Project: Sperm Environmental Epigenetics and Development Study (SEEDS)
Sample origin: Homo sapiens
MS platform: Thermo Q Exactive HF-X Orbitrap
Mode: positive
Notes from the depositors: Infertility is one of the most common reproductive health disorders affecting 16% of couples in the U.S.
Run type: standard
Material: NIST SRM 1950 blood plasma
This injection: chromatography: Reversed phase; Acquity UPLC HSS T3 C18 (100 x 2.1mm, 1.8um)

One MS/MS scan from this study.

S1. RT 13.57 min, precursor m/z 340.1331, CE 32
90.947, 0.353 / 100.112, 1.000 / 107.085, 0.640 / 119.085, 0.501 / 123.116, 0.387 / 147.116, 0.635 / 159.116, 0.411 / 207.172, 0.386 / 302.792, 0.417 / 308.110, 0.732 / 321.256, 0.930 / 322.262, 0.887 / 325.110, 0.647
Tentative composition C15H22N3O4S+. This spectrum alone may not be enough to confirm it.
